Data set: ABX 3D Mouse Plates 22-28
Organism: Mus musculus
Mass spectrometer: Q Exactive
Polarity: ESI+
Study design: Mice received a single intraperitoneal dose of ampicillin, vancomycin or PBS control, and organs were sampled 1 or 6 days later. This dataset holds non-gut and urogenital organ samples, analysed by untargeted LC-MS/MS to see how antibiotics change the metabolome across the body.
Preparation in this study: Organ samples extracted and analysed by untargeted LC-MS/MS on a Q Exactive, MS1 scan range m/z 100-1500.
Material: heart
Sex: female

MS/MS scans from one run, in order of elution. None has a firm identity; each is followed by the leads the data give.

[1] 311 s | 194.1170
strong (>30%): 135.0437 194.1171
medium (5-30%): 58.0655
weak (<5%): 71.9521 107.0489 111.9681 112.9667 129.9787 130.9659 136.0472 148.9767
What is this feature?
Losses from the precursor: C3H9N to 135.0437. Tentatively (4-carboxyphenyl)methyl-trimethylazanium, C[N+](C)(C)Cc1ccc(C(=O)O)cc1 (C11H16NO2, [M]+). (p = 0.57).
Structure candidates for C11H16NO2 [M]+, most likely first: (4-carboxyphenyl)methyl-trimethylazanium, C[N+](C)(C)Cc1ccc(C(=O)O)cc1 0.57 | (3-carboxyphenyl)methyl-trimethylazanium, C[N+](C)(C)Cc1cccc(C(=O)O)c1 0.06 | something else 0.37

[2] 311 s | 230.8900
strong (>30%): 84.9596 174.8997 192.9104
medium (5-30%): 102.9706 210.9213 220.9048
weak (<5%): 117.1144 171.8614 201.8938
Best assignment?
Reads as inorganic or metal-containing ion. (p = 0.80)

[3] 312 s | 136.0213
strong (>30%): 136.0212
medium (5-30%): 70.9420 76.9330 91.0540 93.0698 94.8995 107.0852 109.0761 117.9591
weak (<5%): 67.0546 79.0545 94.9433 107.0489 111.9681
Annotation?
Reads as inorganic or metal-containing ion. (p = 0.80)

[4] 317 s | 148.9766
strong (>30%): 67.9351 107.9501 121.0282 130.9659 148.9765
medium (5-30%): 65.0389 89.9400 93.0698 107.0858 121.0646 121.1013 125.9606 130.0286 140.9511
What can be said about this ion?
Reads as inorganic or metal-containing ion. (p = 0.80)

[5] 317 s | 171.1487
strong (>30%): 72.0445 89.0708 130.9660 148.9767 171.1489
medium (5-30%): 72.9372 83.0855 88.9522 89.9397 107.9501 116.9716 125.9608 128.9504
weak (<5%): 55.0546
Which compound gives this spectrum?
Ion formula probably C9H19N2O+.

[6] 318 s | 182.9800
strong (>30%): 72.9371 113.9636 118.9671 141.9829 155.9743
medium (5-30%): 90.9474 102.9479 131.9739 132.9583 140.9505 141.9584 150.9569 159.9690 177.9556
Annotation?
Reads as inorganic or metal-containing ion. (p = 0.80)

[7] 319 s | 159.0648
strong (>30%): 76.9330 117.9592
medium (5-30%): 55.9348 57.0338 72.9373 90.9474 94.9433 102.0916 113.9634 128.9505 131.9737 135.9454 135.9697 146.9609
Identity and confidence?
Likely formula C7H10O4 ([M+H]+, ion C7H11O4+). Much of the strong signal is not assigned to this ion.

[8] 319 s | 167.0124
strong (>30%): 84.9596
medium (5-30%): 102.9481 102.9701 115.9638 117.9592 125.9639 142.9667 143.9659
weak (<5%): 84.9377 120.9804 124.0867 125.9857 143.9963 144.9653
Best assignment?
Reads as inorganic or metal-containing ion. (p = 0.80)

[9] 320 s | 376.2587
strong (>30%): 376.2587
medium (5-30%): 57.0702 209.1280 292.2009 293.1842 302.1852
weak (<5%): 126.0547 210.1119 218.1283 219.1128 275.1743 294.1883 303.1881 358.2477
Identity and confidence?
Losses from the precursor: H2O to 358.2477. Fragments: 302.1852 C17H24N3O2+, 293.1842 C16H25N2O3+, 209.1280 C11H17N2O2+, 57.0702 C4H9+. Likely CC(C)(C)C(=O)Nc1cc(NC(=O)C(C)(C)C)cc(NC(=O)C(C)(C)C)c1 (C21H33N3O3, [M+H]+). Class: Benzene and substituted derivatives. (p = 0.75).
Structure candidates for C21H33N3O3 [M+H]+, most likely first: CC(C)(C)C(=O)Nc1cc(NC(=O)C(C)(C)C)cc(NC(=O)C(C)(C)C)c1 0.75 | something else 0.25

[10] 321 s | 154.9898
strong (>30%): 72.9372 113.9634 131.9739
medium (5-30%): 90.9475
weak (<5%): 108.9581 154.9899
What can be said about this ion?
Reads as inorganic or metal-containing ion. (p = 0.80)

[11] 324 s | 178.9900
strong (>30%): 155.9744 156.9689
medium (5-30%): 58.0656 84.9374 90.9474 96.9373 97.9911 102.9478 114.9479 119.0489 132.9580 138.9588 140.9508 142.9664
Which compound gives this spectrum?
Reads as inorganic or metal-containing ion. (p = 0.80)

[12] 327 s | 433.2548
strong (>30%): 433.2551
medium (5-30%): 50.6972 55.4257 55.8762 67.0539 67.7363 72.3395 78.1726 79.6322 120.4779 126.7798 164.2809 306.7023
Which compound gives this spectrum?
Ion formula probably C23H38NaO6+. Another ion of the same compound would help confirm this.

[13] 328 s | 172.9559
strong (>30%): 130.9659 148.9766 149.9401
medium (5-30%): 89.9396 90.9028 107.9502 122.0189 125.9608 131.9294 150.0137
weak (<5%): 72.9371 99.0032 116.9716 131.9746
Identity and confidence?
Reads as inorganic or metal-containing ion. (p = 0.80)

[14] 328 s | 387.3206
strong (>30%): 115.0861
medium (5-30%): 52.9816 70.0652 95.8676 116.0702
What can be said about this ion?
Fragment formulas: 116.0702 C5H10NO2+, 115.0861 C5H11N2O+, 70.0652 C4H8N+. Likely formula C21H42N2O4 ([M+H]+, ion C21H43N2O4+). (p = 0.81)

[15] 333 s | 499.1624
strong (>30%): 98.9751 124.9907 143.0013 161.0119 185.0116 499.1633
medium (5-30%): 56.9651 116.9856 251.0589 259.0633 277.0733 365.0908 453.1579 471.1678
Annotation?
Losses from the precursor: CO to 471.1678, CH2O2 to 453.1579. No formula scored well. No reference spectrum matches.

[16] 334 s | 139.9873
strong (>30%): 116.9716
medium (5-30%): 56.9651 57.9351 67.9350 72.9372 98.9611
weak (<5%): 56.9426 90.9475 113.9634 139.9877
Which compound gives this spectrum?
Reads as inorganic or metal-containing ion. This scan alone may not settle the call. (p = 0.78)

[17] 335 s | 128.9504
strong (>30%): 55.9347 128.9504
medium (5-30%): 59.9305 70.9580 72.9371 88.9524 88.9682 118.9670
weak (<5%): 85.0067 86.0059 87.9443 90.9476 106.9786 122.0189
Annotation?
Reads as inorganic or metal-containing ion. (p = 0.80)

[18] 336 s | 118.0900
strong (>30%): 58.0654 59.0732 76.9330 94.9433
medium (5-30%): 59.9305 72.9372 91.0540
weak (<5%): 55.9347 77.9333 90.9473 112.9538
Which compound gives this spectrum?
No formula scored well. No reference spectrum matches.

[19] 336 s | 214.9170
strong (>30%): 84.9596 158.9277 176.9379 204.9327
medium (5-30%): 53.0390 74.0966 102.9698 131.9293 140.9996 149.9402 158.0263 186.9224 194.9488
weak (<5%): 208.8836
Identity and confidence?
Reads as inorganic or metal-containing ion. (p = 0.80)

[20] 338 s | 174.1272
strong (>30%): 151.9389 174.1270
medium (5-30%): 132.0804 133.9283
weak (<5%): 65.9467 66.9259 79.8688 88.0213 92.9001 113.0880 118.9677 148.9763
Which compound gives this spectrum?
Losses from the precursor: C3H6 to 132.0804. Composition C12H16N+; not identified further.

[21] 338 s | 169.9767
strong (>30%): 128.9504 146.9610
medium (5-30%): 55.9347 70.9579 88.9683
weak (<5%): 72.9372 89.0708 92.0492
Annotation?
Reads as inorganic or metal-containing ion. (p = 0.80)

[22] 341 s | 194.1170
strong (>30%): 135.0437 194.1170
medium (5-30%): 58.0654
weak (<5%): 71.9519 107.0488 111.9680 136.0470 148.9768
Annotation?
Losses from the precursor: C3H9N to 135.0437. Peaks explained: 135.0437 C8H7O2+, 107.0488 C7H7O+, 58.0654 C3H8N+. Tentatively (4-carboxyphenyl)methyl-trimethylazanium, C[N+](C)(C)Cc1ccc(C(=O)O)cc1 (C11H16NO2, [M]+). (p = 0.58).
Structure candidates for C11H16NO2 [M]+, most likely first: (4-carboxyphenyl)methyl-trimethylazanium, C[N+](C)(C)Cc1ccc(C(=O)O)cc1 0.58 | (3-carboxyphenyl)methyl-trimethylazanium, C[N+](C)(C)Cc1cccc(C(=O)O)c1 0.06 | something else 0.36

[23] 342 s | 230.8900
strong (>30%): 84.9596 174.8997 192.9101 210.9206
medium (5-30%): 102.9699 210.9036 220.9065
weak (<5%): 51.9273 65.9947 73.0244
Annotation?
Reads as inorganic or metal-containing ion. (p = 0.80)

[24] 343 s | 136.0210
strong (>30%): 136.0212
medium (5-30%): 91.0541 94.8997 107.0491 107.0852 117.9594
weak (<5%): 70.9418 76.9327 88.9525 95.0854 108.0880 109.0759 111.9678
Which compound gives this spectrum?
Reads as inorganic or metal-containing ion. This scan alone may not settle the call. (p = 0.78)

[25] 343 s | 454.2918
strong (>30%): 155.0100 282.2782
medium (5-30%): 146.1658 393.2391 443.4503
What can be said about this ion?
Likely formula C21H44NO7P ([M+H]+, ion C21H45NO7P+). Class: Glycerophospholipids. (p = 0.70).
Structure candidates for C21H44NO7P [M+H]+, most likely first: GPNAE 16:0, CCCCCCCCCCCCCCCC(=O)NCCOP(=O)(O)OCC(O)CO 0.38 | something else 0.62

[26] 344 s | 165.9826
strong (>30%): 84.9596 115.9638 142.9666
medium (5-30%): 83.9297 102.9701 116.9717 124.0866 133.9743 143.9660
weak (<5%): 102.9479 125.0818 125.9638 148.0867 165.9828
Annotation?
Reads as inorganic or metal-containing ion. (p = 0.80)

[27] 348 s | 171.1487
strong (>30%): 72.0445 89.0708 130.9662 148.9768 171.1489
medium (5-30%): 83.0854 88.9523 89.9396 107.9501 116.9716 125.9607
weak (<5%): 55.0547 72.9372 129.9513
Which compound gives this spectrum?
Ion formula probably C9H19N2O+.

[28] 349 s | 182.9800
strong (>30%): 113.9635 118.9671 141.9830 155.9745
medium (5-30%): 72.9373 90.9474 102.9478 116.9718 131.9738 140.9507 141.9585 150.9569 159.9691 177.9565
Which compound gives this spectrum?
Reads as inorganic or metal-containing ion. (p = 0.80)

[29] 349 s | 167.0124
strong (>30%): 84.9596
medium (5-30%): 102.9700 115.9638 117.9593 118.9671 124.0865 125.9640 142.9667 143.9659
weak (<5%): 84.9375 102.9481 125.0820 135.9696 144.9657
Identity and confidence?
Reads as inorganic or metal-containing ion. (p = 0.80)
